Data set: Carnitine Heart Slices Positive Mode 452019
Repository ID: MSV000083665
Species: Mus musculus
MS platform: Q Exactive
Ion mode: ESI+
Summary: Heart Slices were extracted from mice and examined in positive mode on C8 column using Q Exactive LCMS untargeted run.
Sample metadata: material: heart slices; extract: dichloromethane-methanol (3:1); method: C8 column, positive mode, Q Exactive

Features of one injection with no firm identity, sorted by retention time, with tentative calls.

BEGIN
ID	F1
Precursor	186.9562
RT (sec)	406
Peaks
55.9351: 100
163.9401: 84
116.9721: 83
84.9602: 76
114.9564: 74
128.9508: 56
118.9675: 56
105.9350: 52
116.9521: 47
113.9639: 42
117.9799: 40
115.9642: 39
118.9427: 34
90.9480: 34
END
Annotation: Reads as inorganic or metal-containing ion.

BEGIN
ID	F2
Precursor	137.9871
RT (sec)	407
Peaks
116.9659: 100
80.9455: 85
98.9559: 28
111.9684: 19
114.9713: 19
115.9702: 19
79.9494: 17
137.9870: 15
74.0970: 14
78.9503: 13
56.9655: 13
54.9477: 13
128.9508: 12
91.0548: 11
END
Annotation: Reads as inorganic or metal-containing ion.

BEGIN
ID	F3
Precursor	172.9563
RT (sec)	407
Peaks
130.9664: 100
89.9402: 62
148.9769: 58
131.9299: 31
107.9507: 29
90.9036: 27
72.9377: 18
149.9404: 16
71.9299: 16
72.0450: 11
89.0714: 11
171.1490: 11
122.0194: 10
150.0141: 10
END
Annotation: Reads as inorganic or metal-containing ion.

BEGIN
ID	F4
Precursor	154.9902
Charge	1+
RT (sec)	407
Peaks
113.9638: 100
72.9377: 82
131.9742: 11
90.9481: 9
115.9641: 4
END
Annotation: Reads as inorganic or metal-containing ion.

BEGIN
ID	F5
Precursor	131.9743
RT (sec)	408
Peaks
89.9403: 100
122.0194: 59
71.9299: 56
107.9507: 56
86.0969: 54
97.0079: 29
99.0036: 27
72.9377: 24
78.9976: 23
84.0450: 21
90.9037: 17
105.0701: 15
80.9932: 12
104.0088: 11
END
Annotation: Reads as inorganic or metal-containing ion. A better scan would help confirm this.

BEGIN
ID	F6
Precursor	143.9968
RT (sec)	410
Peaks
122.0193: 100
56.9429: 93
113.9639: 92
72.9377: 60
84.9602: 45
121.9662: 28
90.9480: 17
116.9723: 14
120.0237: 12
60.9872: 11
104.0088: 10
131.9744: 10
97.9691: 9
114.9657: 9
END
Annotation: Reads as inorganic or metal-containing ion.

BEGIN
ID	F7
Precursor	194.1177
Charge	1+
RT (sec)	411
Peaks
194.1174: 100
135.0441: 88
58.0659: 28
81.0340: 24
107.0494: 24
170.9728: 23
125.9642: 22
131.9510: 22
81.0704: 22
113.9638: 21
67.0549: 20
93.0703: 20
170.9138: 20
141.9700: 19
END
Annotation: Assigned ions: 135.0441 C8H7O2+, 107.0494 C7H7O+, 81.0340 C5H5O+, 58.0659 C3H8N+. C11H16NO2+; most likely C11H15NO2 as [M+H]+. No structure assigned.

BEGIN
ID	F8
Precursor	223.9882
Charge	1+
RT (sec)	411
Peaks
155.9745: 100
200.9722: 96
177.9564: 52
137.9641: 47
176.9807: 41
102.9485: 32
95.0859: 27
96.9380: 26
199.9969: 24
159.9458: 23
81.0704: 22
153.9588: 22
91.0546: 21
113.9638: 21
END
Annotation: Reads as inorganic or metal-containing ion. A better scan would help confirm this.

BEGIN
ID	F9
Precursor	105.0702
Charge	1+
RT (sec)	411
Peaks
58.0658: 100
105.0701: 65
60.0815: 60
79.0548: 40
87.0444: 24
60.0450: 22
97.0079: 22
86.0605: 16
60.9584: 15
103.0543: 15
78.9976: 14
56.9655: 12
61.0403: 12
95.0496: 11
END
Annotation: The ion is C8H9+. May be an in-source fragment.

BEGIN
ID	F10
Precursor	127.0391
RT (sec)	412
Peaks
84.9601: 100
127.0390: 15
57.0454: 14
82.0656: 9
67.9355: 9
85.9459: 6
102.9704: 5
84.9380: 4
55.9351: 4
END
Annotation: Best ion formula, uncertain: C6H7O3+. This spectrum alone may not be enough to confirm it. Much of the strong signal is not assigned to this ion.

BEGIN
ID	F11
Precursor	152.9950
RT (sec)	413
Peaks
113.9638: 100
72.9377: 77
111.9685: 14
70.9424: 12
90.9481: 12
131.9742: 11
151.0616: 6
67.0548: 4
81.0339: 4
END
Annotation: Reads as inorganic or metal-containing ion.

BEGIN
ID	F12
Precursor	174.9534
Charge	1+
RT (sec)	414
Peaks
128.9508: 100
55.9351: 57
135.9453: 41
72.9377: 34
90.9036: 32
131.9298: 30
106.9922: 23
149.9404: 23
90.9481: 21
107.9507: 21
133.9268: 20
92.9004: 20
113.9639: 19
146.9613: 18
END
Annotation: Reads as inorganic or metal-containing ion.

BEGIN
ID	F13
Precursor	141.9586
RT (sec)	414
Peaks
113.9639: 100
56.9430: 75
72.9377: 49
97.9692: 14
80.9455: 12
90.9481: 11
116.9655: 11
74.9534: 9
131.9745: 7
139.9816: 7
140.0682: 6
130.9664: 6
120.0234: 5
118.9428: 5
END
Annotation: Reads as iron adduct ion (FeC3H4NO2+).

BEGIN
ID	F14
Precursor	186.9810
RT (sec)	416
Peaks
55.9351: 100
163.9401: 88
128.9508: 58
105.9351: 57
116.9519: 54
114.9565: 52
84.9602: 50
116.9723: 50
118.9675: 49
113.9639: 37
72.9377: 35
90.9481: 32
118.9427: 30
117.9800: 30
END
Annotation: Reads as inorganic or metal-containing ion.

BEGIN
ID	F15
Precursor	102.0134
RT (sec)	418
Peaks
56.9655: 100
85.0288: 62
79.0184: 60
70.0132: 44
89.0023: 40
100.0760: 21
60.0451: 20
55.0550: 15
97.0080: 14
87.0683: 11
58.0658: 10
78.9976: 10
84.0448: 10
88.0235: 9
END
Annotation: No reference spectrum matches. No formula scored well.

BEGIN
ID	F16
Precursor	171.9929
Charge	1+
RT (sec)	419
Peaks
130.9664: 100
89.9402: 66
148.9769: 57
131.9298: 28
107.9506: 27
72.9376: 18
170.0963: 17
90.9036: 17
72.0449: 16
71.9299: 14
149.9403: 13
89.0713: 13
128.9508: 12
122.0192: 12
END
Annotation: Reads as inorganic or metal-containing ion.

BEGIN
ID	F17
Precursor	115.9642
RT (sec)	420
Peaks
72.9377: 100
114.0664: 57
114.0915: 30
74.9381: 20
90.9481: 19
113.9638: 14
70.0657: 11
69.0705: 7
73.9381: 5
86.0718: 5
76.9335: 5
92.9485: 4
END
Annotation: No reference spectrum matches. No formula scored well.

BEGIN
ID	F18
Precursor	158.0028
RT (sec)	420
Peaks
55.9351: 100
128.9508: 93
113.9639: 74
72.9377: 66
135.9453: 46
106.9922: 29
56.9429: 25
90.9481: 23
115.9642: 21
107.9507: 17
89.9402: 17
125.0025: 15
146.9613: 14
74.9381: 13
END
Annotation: Reads as inorganic or metal-containing ion.

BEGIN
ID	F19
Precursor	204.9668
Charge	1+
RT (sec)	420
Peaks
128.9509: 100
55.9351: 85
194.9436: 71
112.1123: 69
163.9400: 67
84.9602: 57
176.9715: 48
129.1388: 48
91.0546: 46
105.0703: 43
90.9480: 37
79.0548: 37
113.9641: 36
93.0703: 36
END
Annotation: Reads as iron adduct ion (FeC4H7NO5+).

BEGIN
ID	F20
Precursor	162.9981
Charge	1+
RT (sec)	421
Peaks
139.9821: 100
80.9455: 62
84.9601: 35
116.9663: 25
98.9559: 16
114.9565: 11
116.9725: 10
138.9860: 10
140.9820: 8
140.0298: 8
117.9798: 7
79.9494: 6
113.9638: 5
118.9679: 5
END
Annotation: Reads as inorganic or metal-containing ion.

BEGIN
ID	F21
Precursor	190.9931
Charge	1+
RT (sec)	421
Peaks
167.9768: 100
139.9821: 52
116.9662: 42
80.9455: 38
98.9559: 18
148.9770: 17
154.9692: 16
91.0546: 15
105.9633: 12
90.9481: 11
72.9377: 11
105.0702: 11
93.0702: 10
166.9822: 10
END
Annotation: Reads as inorganic or metal-containing ion.

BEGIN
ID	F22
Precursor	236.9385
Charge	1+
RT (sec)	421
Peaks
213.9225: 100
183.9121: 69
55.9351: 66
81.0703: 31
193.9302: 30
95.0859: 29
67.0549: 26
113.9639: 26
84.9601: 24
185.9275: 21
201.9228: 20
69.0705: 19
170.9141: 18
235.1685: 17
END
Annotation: Reads as iron adduct ion (FeC7H4N3OCl+).

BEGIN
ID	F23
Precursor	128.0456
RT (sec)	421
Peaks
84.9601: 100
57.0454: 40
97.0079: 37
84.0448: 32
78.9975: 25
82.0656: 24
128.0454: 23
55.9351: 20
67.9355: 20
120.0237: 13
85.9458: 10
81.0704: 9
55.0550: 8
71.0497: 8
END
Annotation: Best ion formula, uncertain: C4H6N3O2+. This spectrum alone may not be enough to confirm it. Much of the strong signal is not assigned to this ion.

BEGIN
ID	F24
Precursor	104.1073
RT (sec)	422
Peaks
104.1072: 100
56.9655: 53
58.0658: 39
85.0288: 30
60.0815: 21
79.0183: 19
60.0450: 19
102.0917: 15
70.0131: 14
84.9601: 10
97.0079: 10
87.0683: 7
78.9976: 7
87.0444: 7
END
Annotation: Fragment formulas: 60.0815 C3H10N+, 58.0658 C3H8N+. Best ion formula, uncertain: C5H14NO+.

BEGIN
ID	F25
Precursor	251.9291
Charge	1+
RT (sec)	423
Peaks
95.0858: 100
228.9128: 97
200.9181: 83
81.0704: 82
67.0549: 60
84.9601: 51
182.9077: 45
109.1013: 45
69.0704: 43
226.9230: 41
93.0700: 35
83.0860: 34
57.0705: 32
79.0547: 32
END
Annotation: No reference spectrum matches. No formula scored well.

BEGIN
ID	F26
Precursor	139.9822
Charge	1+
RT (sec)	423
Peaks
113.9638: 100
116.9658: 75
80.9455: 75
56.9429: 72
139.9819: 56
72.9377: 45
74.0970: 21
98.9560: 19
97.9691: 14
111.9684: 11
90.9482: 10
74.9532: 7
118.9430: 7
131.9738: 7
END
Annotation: Reads as inorganic or metal-containing ion.

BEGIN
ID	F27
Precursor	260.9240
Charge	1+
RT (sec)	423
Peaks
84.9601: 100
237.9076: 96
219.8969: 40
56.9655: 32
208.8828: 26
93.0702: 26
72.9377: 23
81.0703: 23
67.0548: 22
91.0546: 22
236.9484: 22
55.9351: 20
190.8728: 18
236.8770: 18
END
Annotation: Reads as inorganic or metal-containing ion. A better scan would help confirm this.

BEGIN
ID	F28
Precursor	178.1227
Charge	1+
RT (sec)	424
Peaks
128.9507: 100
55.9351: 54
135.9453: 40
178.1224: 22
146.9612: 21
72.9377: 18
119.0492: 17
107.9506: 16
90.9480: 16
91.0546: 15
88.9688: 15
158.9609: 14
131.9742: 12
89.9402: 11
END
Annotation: The ion is C11H16NO+. A better scan would help confirm this. Much of the strong signal is not assigned to this ion.

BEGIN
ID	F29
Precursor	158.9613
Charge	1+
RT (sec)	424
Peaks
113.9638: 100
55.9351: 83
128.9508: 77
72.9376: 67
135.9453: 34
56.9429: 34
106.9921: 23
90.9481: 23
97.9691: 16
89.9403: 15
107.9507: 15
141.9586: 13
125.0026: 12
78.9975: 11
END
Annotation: Reads as inorganic or metal-containing ion.
